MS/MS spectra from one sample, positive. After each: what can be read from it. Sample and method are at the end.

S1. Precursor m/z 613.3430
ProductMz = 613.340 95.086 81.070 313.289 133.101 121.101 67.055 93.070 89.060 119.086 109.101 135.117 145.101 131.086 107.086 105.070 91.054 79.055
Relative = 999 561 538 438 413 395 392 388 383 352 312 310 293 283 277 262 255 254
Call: Ranked ion formulas (unconfirmed): C28H53O14+ (100% of fragment height). The first would be C28H52O14 as [M+H]+. Under C28H53O14+: fragments: 313.289 C23H37+, 145.101 C11H13+, 135.117 C10H15+, 121.101 C9H13+, 119.086 C9H11+, 109.101 C8H13+, 107.086 C8H11+, 105.070 C8H9+, 95.086 C7H11+, 93.070 C7H9+, 91.054 C7H7+, 89.060 C4H9O2+, 81.070 C6H9+, 79.055 C6H7+, 67.055 C5H7+. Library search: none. tR 8.0 min.

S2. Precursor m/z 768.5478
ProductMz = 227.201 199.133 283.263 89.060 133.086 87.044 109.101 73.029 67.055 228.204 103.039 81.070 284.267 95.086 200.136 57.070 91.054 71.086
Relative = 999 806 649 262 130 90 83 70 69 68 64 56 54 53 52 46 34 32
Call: C39H78NO13+; most likely C39H74O13 as [M+NH4]+. No structure assigned. tR 8.0 min.
Peak formulas, by exact mass: 57.070 = C4H9+ | 67.055 = C5H7+ | 73.029 = C3H5O2+ | 81.070 = C6H9+ | 87.044 = C4H7O2+ | 89.060 = C4H9O2+ | 95.086 = C7H11+ | 103.039 = C4H7O3+ | 109.101 = C8H13+ | 199.133 = C11H19O3+ | 227.201 = C14H27O2+ | 283.263 = C18H35O2+

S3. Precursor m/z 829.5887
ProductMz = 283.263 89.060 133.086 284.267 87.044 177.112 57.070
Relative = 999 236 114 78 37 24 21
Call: [M+H]+ of C42H84O15; a weak lead is CCCCCCCCCCCCCCCC(=O)OCCOCCOCCOCCOCCOCCOCCOCCOCCOCCOCCOCCOCCO or something close to it. tR 8.1 min.
Peak formulas, by exact mass: 89.060 = C4H9O2+ | 283.263 = C18H35O2+
Candidates for C42H84O15 [M+H]+, with the chance of each: CCCCCCCCCCCCCCCC(=O)OCCOCCOCCOCCOCCOCCOCCOCCOCCOCCOCCOCCOCCO 66% | something else 34%

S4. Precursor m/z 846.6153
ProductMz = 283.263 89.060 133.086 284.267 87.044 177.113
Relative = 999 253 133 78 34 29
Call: Likely CCCCCCCCCCCCCCCC(=O)OCCOCCOCCOCCOCCOCCOCCOCCOCCOCCOCCOCCOCCO or a close isomer (C42H84O15, [M+NH4]+). Likely class: Fatty Acyls. tR 8.1 min.
Peak formulas, by exact mass: 89.060 = C4H9O2+ | 283.263 = C18H35O2+
Candidates for C42H84O15 [M+NH4]+, with the chance of each: CCCCCCCCCCCCCCCC(=O)OCCOCCOCCOCCOCCOCCOCCOCCOCCOCCOCCOCCOCCO 74% | something else 26%

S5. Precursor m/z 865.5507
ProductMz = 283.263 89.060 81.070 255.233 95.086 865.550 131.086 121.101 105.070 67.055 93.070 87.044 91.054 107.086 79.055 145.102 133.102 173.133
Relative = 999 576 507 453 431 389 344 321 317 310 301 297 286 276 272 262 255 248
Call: C42H82NaO16+; most likely C42H82O16 as [M+Na]+. No structure assigned. Likely class: Carboxylic acids and derivatives. Another ion of the same compound would help confirm this. tR 8.1 min.
Peak formulas, by exact mass: 67.055 = C5H7+ | 79.055 = C6H7+ | 81.070 = C6H9+ | 87.044 = C4H7O2+ | 89.060 = C4H9O2+ | 91.054 = C7H7+ | 93.070 = C7H9+ | 95.086 = C7H11+ | 105.070 = C8H9+ | 107.086 = C8H11+ | 121.101 = C9H13+ | 145.102 = C11H13+ | 173.133 = C13H17+ | 255.233 = C16H31O2+ | 283.263 = C18H35O2+ | 865.550 = C42H82NaO16+ (precursor)

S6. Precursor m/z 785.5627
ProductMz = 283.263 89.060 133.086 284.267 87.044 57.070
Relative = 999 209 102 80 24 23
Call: Likely CCCCCCCCCCCCCCCC(=O)OCCOCCOCCOCCOCCOCCOCCOCCOCCOCCOCCOCCO or a close isomer (C40H80O14, [M+H]+). tR 8.1 min.
Peak formulas, by exact mass: 89.060 = C4H9O2+ | 283.263 = C18H35O2+
Candidates for C40H80O14 [M+H]+, with the chance of each: CCCCCCCCCCCCCCCC(=O)OCCOCCOCCOCCOCCOCCOCCOCCOCCOCCOCCOCCO 72% | something else 28%

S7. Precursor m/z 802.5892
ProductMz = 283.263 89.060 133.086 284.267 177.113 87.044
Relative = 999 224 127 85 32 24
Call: Likely CCCCCCCCCCCCCCCC(=O)OCCOCCOCCOCCOCCOCCOCCOCCOCCOCCOCCOCCO or a close isomer (C40H80O14, [M+NH4]+). Likely class: Fatty Acyls. tR 8.1 min.
Peak formulas, by exact mass: 89.060 = C4H9O2+ | 283.263 = C18H35O2+
Candidates for C40H80O14 [M+NH4]+, with the chance of each: CCCCCCCCCCCCCCCC(=O)OCCOCCOCCOCCOCCOCCOCCOCCOCCOCCOCCOCCO 72% | something else 28%

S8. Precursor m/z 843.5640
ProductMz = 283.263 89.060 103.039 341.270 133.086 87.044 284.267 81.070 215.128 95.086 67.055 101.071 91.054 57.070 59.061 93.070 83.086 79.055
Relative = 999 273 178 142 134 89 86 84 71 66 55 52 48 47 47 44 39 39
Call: Small ions: 103.039 C4H7O3+, 101.071 C4H9N2O+, 95.086 C7H11+, 89.060 C4H9O2+, 87.044 C4H7O2+, 81.070 C6H9+, 67.055 C5H7+. Often a marker: 89.060 (polyethylene glycol unit); isomers are possible. Formula: undetermined. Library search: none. tR 8.1 min.

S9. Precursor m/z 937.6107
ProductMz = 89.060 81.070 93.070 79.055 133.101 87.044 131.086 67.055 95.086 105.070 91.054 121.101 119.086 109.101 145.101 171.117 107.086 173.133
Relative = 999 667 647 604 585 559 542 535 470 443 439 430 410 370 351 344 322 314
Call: Small ions: 171.117 C13H15+, 145.101 C11H13+, 121.101 C9H13+, 119.086 C9H11+, 109.101 C8H13+, 107.086 C8H11+, 105.070 C8H9+, 95.086 C7H11+, 93.070 C7H9+, 91.054 C7H7+, 89.060 C4H9O2+, 87.044 C4H7O2+, 81.070 C6H9+, 79.055 C6H7+, 67.055 C5H7+. Often a marker: 91.054 (benzyl or tropylium), 89.060 (polyethylene glycol unit); isomers are possible. Formula: undetermined. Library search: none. tR 8.1 min.

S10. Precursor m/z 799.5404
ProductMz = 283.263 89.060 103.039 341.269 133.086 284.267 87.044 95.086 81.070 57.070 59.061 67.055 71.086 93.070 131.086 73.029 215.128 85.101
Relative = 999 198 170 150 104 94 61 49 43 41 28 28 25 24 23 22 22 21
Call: [M+H]+ of C40H78O15; a weak lead is CCCCCCCCCCCCCCCC(=O)OCCOCCOCCOCCOCCOCCOCCOCCOCCOCCOCCOCC(=O)O or something close to it. tR 8.1 min.
Peak formulas, by exact mass: 57.070 = C4H9+ | 81.070 = C6H9+ | 87.044 = C4H7O2+ | 89.060 = C4H9O2+ | 95.086 = C7H11+ | 103.039 = C4H7O3+ | 283.263 = C18H35O2+ | 341.269 = C20H37O4+
Candidates for C40H78O15 [M+H]+, with the chance of each: CCCCCCCCCCCCCCCC(=O)OCCOCCOCCOCCOCCOCCOCCOCCOCCOCCOCCOCC(=O)O 52% | something else 48%

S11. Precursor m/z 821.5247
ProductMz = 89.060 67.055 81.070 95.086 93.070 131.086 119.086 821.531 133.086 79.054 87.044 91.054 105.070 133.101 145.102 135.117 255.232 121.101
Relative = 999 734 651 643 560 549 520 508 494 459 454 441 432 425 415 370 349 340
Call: Small ions: 145.102 C11H13+, 135.117 C10H15+, 121.101 C9H13+, 119.086 C9H11+, 105.070 C8H9+, 95.086 C7H11+, 93.070 C7H9+, 91.054 C7H7+, 89.060 C4H9O2+, 87.044 C4H7O2+, 81.070 C6H9+, 79.054 C6H7+, 67.055 C5H7+. Often a marker: 91.054 (benzyl or tropylium), 89.060 (polyethylene glycol unit); isomers are possible. Formula: undetermined. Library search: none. tR 8.1 min.

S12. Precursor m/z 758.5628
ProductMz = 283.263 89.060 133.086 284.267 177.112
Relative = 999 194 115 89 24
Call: Likely CCCCCCCCCCCCCCCC(=O)OCCOCCOCCOCCOCCOCCOCCOCCOCCOCCOCCO or a close isomer (C38H76O13, [M+NH4]+). Likely class: Fatty Acyls. tR 8.1 min.
Peak formulas, by exact mass: 89.060 = C4H9O2+ | 283.263 = C18H35O2+
Candidates for C38H76O13 [M+NH4]+, with the chance of each: CCCCCCCCCCCCCCCC(=O)OCCOCCOCCOCCOCCOCCOCCOCCOCCOCCOCCO 72% | something else 28%

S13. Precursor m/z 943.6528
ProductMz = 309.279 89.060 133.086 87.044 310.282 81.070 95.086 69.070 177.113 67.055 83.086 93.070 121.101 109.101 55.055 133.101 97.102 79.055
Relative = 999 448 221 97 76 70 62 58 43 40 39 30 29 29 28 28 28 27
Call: Small ions: 95.086 C7H11+, 89.060 C4H9O2+, 87.044 C4H7O2+, 81.070 C6H9+, 69.070 C5H9+. Often a marker: 89.060 (polyethylene glycol unit); isomers are possible. Formula: undetermined. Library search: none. tR 8.1 min.

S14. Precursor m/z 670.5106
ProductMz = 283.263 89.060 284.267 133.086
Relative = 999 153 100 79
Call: Likely CCCCCCCCCCCCCCCC(=O)OCCOCCOCCOCCOCCOCCOCCOCCOCCO or a close isomer (C34H68O11, [M+NH4]+). Likely class: Fatty Acyls. tR 8.1 min.
Peak formulas, by exact mass: 89.060 = C4H9O2+ | 283.263 = C18H35O2+
Candidates for C34H68O11 [M+NH4]+, with the chance of each: CCCCCCCCCCCCCCCC(=O)OCCOCCOCCOCCOCCOCCOCCOCCOCCO 71% | something else 29%

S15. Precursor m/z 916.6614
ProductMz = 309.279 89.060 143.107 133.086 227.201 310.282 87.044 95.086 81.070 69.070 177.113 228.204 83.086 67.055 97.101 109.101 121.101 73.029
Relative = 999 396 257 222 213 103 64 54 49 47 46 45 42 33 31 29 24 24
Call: Small ions: 143.107 C8H15O2+, 95.086 C7H11+, 89.060 C4H9O2+, 87.044 C4H7O2+. Often a marker: 89.060 (polyethylene glycol unit); isomers are possible. Formula: undetermined. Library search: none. tR 8.1 min.

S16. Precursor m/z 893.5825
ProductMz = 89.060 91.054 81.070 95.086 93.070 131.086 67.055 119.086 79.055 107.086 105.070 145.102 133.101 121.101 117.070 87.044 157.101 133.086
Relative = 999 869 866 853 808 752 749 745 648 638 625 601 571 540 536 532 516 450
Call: Tentative composition C44H86NaO16+. Another ion of the same compound would help confirm this. tR 8.1 min.
Peak formulas, by exact mass: 67.055 = C5H7+ | 79.055 = C6H7+ | 81.070 = C6H9+ | 87.044 = C4H7O2+ | 89.060 = C4H9O2+ | 91.054 = C7H7+ | 93.070 = C7H9+ | 95.086 = C7H11+ | 105.070 = C8H9+ | 107.086 = C8H11+ | 117.070 = C9H9+ | 119.086 = C9H11+ | 121.101 = C9H13+ | 145.102 = C11H13+ | 157.101 = C12H13+

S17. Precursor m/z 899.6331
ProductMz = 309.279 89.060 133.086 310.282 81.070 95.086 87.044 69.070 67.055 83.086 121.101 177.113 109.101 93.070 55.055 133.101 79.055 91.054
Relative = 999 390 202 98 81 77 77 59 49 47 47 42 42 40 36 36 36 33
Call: Tentative composition C46H91O16+. Another ion of the same compound would help confirm this. tR 8.2 min.
Peak formulas, by exact mass: 67.055 = C5H7+ | 69.070 = C5H9+ | 81.070 = C6H9+ | 83.086 = C6H11+ | 87.044 = C4H7O2+ | 89.060 = C4H9O2+ | 93.070 = C7H9+ | 95.086 = C7H11+ | 109.101 = C8H13+ | 121.101 = C9H13+ | 309.279 = C20H37O2+

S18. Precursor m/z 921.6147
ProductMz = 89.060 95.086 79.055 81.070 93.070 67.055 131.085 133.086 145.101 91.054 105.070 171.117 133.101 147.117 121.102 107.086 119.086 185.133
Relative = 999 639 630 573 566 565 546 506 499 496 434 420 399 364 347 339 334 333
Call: [M+Na]+ of C46H90O16; a weak lead is CCCCCCCCC=CCCCCCCCC(=O)OCCOCCOCCOCCOCCOCCOCCOCCOCCOCCOCCOCCOCCOCCO or something close to it. Another ion of the same compound would help confirm this. tR 8.2 min.
Peak formulas, by exact mass: 67.055 = C5H7+ | 79.055 = C6H7+ | 81.070 = C6H9+ | 89.060 = C4H9O2+ | 91.054 = C7H7+ | 93.070 = C7H9+ | 95.086 = C7H11+ | 105.070 = C8H9+ | 107.086 = C8H11+ | 119.086 = C9H11+ | 121.102 = C9H13+ | 145.101 = C11H13+ | 147.117 = C11H15+ | 171.117 = C13H15+ | 185.133 = C14H17+

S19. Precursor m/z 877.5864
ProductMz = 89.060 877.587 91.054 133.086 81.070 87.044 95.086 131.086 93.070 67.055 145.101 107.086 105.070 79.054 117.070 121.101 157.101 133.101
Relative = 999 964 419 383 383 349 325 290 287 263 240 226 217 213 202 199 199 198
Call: Tentative composition C44H86NaO15+. Another ion of the same compound would help confirm this. tR 8.2 min.
Peak formulas, by exact mass: 67.055 = C5H7+ | 79.054 = C6H7+ | 81.070 = C6H9+ | 87.044 = C4H7O2+ | 89.060 = C4H9O2+ | 91.054 = C7H7+ | 93.070 = C7H9+ | 95.086 = C7H11+ | 105.070 = C8H9+ | 107.086 = C8H11+ | 117.070 = C9H9+ | 121.101 = C9H13+ | 145.101 = C11H13+ | 157.101 = C12H13+ | 877.587 = C44H86NaO15+ (precursor)

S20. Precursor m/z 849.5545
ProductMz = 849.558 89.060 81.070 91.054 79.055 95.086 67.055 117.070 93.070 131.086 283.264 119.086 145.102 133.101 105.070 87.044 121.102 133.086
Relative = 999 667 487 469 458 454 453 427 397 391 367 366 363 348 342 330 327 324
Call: [M+Na]+ of C42H82O15; a weak lead is CCCCCCCCCC(=O)OCCOCCOCCOCCOCCOCCOCCOCCOCCOCCOCCOCCOC(=O)CCCCCCC or something close to it. Another ion of the same compound would help confirm this. tR 8.2 min.
Peak formulas, by exact mass: 67.055 = C5H7+ | 79.055 = C6H7+ | 81.070 = C6H9+ | 87.044 = C4H7O2+ | 89.060 = C4H9O2+ | 91.054 = C7H7+ | 93.070 = C7H9+ | 95.086 = C7H11+ | 105.070 = C8H9+ | 117.070 = C9H9+ | 119.086 = C9H11+ | 121.102 = C9H13+ | 145.102 = C11H13+ | 283.264 = C18H35O2+ | 849.558 = C42H82NaO15+ (precursor)

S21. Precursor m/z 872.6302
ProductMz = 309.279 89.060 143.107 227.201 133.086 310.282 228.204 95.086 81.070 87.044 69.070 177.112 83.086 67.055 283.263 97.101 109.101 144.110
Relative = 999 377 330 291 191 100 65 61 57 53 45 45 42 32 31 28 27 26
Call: C44H90NO15+; most likely C44H86O15 as [M+NH4]+. No structure assigned. tR 8.2 min.
Peak formulas, by exact mass: 69.070 = C5H9+ | 81.070 = C6H9+ | 83.086 = C6H11+ | 87.044 = C4H7O2+ | 89.060 = C4H9O2+ | 95.086 = C7H11+ | 143.107 = C8H15O2+ | 227.201 = C14H27O2+ | 309.279 = C20H37O2+
Candidates for C44H86O15 [M+NH4]+, with the chance of each: CCCCCCCCC=CCCCCCCCC(=O)OCCOCCOCCOCCOCCOCCOCCOCCOCCOCCOCCOCCOCCO (in silico) 19% | something else 81%

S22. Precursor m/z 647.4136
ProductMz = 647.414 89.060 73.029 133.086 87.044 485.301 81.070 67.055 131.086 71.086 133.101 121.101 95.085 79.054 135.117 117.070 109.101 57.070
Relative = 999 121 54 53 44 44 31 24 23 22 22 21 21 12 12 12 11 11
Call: [M+K]+ of C32H64O10; a weak lead is CCCCCCCCCCCCCCCC(=O)OCCOCCOCCOCCOCCOCCOCCOCCO or something close to it. Another ion of the same compound would help confirm this. tR 8.2 min.
Peak formulas, by exact mass: 57.070 = C4H9+ | 67.055 = C5H7+ | 71.086 = C5H11+ | 73.029 = C3H5O2+ | 79.054 = C6H7+ | 81.070 = C6H9+ | 87.044 = C4H7O2+ | 89.060 = C4H9O2+ | 95.085 = C7H11+ | 109.101 = C8H13+ | 117.070 = C9H9+ | 121.101 = C9H13+ | 135.117 = C10H15+ | 647.414 = C32H64KO10+ (precursor)

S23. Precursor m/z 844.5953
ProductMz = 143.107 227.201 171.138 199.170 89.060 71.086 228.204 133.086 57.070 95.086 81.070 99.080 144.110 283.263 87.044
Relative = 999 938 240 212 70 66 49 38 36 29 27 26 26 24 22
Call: [M+NH4]+ of C42H82O15; a weak lead is CCCCCCCCCCCC(=O)OCCOCCOCCOCCOCCOCCOCCOCCOCCOCCOCCOCCOC(=O)CCCCC or something close to it. tR 8.2 min.
Peak formulas, by exact mass: 71.086 = C5H11+ | 89.060 = C4H9O2+ | 143.107 = C8H15O2+ | 171.138 = C10H19O2+ | 199.170 = C12H23O2+ | 227.201 = C14H27O2+
Candidates for C42H82O15 [M+NH4]+, with the chance of each: CCCCCCCCCCCC(=O)OCCOCCOCCOCCOCCOCCOCCOCCOCCOCCOCCOCCOC(=O)CCCCC 60% | something else 40%

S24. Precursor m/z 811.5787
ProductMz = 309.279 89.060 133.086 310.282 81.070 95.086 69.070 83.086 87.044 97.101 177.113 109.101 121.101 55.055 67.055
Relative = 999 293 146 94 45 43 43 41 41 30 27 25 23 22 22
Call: [M+H]+ of C42H82O14; a weak lead is CCCCCCCCC=CCCCCCCCC(=O)OCCOCCOCCOCCOCCOCCOCCOCCOCCOCCOCCOCCO or something close to it. tR 8.2 min.
Peak formulas, by exact mass: 69.070 = C5H9+ | 81.070 = C6H9+ | 83.086 = C6H11+ | 87.044 = C4H7O2+ | 89.060 = C4H9O2+ | 95.086 = C7H11+ | 309.279 = C20H37O2+
Candidates for C42H82O14 [M+H]+, with the chance of each: CCCCCCCCC=CCCCCCCCC(=O)OCCOCCOCCOCCOCCOCCOCCOCCOCCOCCOCCOCCO 63% | CCCCCCCCC=CCCCCCCCC(=O)C(O)COCCOCCOCCOCCOCCOCCOCCOCCOCCOCCOCCO 4% | something else 33%

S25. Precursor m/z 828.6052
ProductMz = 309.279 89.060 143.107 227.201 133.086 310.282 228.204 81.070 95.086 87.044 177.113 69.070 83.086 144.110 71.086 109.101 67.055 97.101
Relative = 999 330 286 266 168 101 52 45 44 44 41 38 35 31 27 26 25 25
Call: [M+NH4]+ of C42H82O14; a weak lead is CCCCCCCCC=CCCCCCCCC(=O)OCCOCCOCCOCCOCCOCCOCCOCCOCCOCCOCCOCCO or something close to it. A better scan would help confirm this. tR 8.2 min.
Peak formulas, by exact mass: 81.070 = C6H9+ | 87.044 = C4H7O2+ | 89.060 = C4H9O2+ | 95.086 = C7H11+ | 143.107 = C8H15O2+ | 227.201 = C14H27O2+ | 309.279 = C20H37O2+
Candidates for C42H82O14 [M+NH4]+, with the chance of each: CCCCCCCCC=CCCCCCCCC(=O)OCCOCCOCCOCCOCCOCCOCCOCCOCCOCCOCCOCCO 63% | something else 37%

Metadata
Instrument: Q Exactive
Sample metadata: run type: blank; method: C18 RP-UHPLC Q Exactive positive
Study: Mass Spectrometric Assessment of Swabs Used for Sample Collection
Keywords: Swab, metabolomics, GNPS, feces
